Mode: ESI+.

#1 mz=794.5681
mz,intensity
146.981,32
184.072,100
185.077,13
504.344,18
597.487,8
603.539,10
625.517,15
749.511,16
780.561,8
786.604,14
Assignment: C45H81NO8P+; most likely C45H80NO8P as [M+H]+. No structure assigned. This scan alone may not settle the call. (p = 0.82). tR 8.5 min.
Annotated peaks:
- 504.344 C26H51NO6P+
- 749.511 C43H74O8P+

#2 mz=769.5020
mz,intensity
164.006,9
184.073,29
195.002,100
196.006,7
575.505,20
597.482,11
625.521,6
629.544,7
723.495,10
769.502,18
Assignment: C40H75NaO10P+; most likely C40H75O10P as [M+Na]+. No structure assigned. Likely class: Glycerophospholipids. (p = 0.85). tR 9.3 min.
Annotated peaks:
- 195.002 C3H9NaO6P+
- 629.544 C39H74NaO4+
- 769.502 C40H75NaO10P+ precursor

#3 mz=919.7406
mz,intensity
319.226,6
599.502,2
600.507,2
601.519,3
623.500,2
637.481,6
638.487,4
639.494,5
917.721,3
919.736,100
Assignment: Ion formula probably C57H100NaO7+. tR 9.5 min.
Annotated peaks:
- 319.226 C20H31O3+
- 601.519 C39H69O4+
- 919.736 C57H100NaO7+ precursor

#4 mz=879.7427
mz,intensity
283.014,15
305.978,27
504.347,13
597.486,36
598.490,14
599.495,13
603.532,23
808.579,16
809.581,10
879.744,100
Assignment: C57H99O6+; most likely C57H98O6 as [M+H]+. No structure assigned. tR 9.6 min.

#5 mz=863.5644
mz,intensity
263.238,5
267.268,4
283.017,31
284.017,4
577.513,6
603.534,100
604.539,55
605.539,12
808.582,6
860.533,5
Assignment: C45H84O13P+; most likely C45H83O13P as [M+H]+. No structure assigned. (p = 0.81). tR 9.9 min.
Annotated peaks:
- 603.534 C39H71O4+
- 604.539 C39H72O4+•

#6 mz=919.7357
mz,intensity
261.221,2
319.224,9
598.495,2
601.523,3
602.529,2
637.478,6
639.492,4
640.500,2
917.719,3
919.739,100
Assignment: C57H100NaO7+; most likely C57H100O7 as [M+Na]+. No structure assigned. Likely class: Glycerolipids. (p = 0.87). tR 10.0 min.
Annotated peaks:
- 261.221 C18H29O+
- 919.739 C57H100NaO7+ precursor

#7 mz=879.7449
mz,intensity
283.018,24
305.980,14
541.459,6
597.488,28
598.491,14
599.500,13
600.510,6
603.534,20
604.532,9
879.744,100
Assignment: Ion formula probably C57H99O6+. tR 10.0 min.
Annotated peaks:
- 541.459 C36H61O3+
- 597.488 C39H65O4+
- 598.491 C39H66O4+•
- 599.500 C39H67O4+
- 600.510 C39H68O4+•
- 603.534 C39H71O4+
- 879.744 C57H99O6+ precursor

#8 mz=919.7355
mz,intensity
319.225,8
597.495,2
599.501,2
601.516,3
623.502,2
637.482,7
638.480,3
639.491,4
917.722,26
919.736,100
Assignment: Ion formula probably C57H100NaO7+. tR 10.6 min.

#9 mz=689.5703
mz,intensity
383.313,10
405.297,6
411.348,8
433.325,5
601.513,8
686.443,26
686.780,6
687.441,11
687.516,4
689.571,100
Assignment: Ion formula probably C41H78NaO6+. tR 12.2 min.

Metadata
Instrument: maXis
Run details: run type: blank; method: C18 RP-UHPLC, positive mode, maXis Impact
Data set: GFOP - Food - Plate23 candy complex
Accession: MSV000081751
